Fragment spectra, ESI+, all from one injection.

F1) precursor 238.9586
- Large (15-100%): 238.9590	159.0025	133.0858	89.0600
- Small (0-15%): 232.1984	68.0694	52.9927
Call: Neutral losses: SO3 to 159.0025. Formula: undetermined. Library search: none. Eluted at 1.0 min.

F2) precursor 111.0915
- Large (15-100%): 111.0917 [precursor]	70.0656 [C4H8N+]
- Small (0-15%): 102.9508	96.0684	83.0607 [C4H7N2+]	70.0404	51.0235 [C4H3+]
Call: Best ion formula, uncertain: C6H11N2+. Eluted at 1.0 min.

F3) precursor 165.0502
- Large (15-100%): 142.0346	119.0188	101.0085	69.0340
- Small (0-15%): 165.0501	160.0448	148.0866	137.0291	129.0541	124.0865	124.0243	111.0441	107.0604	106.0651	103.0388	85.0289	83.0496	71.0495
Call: Reads as magnesium adduct ion (MgC6H9N2O2+). Eluted at 1.1 min.

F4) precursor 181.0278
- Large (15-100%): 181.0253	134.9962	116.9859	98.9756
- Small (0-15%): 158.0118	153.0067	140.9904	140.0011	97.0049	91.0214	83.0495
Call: Reads as calcium adduct ion (CaC6H9N2O2+). Eluted at 1.1 min.

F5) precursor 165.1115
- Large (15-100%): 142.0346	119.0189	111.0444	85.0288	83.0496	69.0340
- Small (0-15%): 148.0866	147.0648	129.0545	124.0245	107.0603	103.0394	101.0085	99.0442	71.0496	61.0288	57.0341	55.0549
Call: Tentative formulas, best first: C7H17O4+ (48% of fragment height). Top candidate: [M+H]+ of C7H16O4. If C7H17O4+: fragment formulas: 103.0394 C4H7O3+, 85.0288 C4H5O2+, 83.0496 C5H7O+, 71.0496 C4H7O+, 69.0340 C4H5O+, 61.0288 C2H5O2+, 57.0341 C3H5O+. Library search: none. Eluted at 1.2 min.

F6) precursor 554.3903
- Large (15-100%): 496.3386 [C24H51NO7P+]	184.0729 [C5H15NO4P+]	104.1071 [C5H14NO+]	86.0969 [C5H12N+]
- Small (0-15%): 478.3259	124.9995 [C2H6O4P+]	60.0813	59.0609 [C2H7N2+]
Call: C26H57N3O7P+; most likely C26H53N2O7P as [M+NH4]+. No structure assigned. Eluted at 1.2 min.

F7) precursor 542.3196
- Large (15-100%): 542.3202 [precursor]	483.2471 [C23H41NaO7P+]	146.9814 [C2H5NaO4P+]	104.1071 [C5H14NO+]	86.0967 [C5H12N+]
- Small (0-15%): 337.2722 [C19H38NaO3+]	184.0730
Call: C26H50NNaO7P+; most likely C26H50NO7P as [M+Na]+. No structure assigned. Likely class: Glycerophospholipids. Eluted at 1.3 min.

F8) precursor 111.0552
- Large (15-100%): 111.0553 [precursor]	83.0607 [C4H7N2+]	82.0529	70.0657
- Small (0-15%): 70.0407
Call: Likely Imidazole-4-acetaldehyde, O=CCc1c[nH]cn1 (C5H6N2O, [M+H]+). Eluted at 1.3 min.
Candidates for C5H6N2O [M+H]+, with the chance of each: Imidazole-4-acetaldehyde, O=CCc1c[nH]cn1 72%; none of these 28%

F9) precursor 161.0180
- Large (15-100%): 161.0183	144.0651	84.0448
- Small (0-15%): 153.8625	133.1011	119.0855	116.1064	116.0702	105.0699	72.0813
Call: Formula: undetermined. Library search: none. Eluted at 1.5 min.

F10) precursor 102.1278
- Large (15-100%): 102.1279 [precursor]	74.0970 [C4H12N+]
- Small (0-15%): 95.0156	88.0395	72.0815 [C4H10N+]	71.9525	60.0450	58.0658 [C3H8N+]
Call: C6H16N+; most likely C6H15N as [M+H]+. No structure assigned. Likely class: Organonitrogen compounds. Eluted at 1.5 min.
Candidates for C6H15N [M+H]+, with the chance of each: Triethylamine, CCN(CC)CC 44%; none of these 56%

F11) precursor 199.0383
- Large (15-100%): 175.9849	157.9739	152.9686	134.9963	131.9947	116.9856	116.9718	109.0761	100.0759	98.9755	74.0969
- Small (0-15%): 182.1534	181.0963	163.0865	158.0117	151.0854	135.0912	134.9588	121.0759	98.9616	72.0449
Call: Reads as inorganic or metal-containing ion. Eluted at 1.5 min.

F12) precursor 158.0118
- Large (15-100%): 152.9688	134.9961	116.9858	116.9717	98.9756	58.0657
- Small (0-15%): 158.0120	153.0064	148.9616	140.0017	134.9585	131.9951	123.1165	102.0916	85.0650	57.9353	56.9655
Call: Reads as inorganic or metal-containing ion. Eluted at 1.6 min.

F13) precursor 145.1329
- Large (15-100%): 145.1333 [precursor]	121.9661	61.0403	60.0814 [C3H10N+]
- Small (0-15%): 103.0869 [C4H11N2O+]	62.9296
Call: [M+H]+ of C7H16N2O; a weak lead is 1,3-Dipropan-2-ylurea, CC(C)NC(=O)NC(C)C or something close to it. Eluted at 1.6 min.
Candidates for C7H16N2O [M+H]+, with the chance of each: 1,3-Dipropan-2-ylurea, CC(C)NC(=O)NC(C)C 40%; none of these 60%

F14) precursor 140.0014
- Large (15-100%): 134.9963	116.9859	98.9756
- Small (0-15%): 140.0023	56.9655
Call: Reads as inorganic or metal-containing ion. Eluted at 1.7 min.

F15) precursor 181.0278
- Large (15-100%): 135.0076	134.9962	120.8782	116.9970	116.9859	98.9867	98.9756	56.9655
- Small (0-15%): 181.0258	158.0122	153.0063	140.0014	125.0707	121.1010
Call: Reads as calcium adduct ion (CaC6H9N2O2+). Eluted at 1.8 min.

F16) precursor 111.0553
- Large (15-100%): 111.0554 [precursor]	83.0608 [C4H7N2+]	82.0530
- Small (0-15%): 96.0683	70.0657	70.0404
Call: Likely Imidazole-4-acetaldehyde, O=CCc1c[nH]cn1 (C5H6N2O, [M+H]+). Eluted at 1.8 min.
Candidates for C5H6N2O [M+H]+, with the chance of each: Imidazole-4-acetaldehyde, O=CCc1c[nH]cn1 81%; none of these 19%

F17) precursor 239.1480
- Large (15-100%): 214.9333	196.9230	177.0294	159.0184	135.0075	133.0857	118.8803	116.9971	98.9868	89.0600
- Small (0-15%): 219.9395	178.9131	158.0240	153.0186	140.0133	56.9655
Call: The ion is C10H23O6+. Some main peaks are unassigned, so the spectrum may be mixed. Eluted at 1.8 min.

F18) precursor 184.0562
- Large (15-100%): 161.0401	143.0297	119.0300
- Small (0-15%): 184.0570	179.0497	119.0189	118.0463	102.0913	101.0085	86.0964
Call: Formula: undetermined. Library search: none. Eluted at 1.8 min.

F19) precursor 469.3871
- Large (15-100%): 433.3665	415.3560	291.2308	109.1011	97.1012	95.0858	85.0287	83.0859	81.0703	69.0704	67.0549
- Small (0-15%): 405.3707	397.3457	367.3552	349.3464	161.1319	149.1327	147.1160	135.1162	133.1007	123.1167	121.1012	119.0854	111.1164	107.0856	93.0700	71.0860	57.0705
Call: Neutral losses: 2 H2O to 433.3665, 3 H2O to 415.3560. Tentative formulas, best first: C28H53O5+ (83% of fragment height). Top candidate: [M+H]+ of C28H52O5. If C28H53O5+: assigned ions: 433.3665 C28H49O3+, 415.3560 C28H47O2+, 397.3457 C28H45O+, 349.3464 C24H45O+, 161.1319 C12H17+, 149.1327 C11H17+, 147.1160 C11H15+, 135.1162 C10H15+, 133.1007 C10H13+, 123.1167 C9H15+, 121.1012 C9H13+, 119.0854 C9H11+, 111.1164 C8H15+, 109.1011 C8H13+, 107.0856 C8H11+, 97.1012 C7H13+, 95.0858 C7H11+, 93.0700 C7H9+, 85.0287 C4H5O2+, 83.0859 C6H11+, 81.0703 C6H9+, 71.0860 C5H11+, 69.0704 C5H9+, 67.0549 C5H7+, 57.0705 C4H9+. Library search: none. Eluted at 1.8 min.

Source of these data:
Organism or sample type: Homo sapiens
Mass spectrometer: Q-Exactive HF
Study design: Metabolomic and lipidomic profiling of samples from people taking part in intensive mindfulness training retreats. Samples were collected before and after the training to look for molecular changes linked to mindfulness.
Treatment: before mindfulness training (control)
Time: before training
Title: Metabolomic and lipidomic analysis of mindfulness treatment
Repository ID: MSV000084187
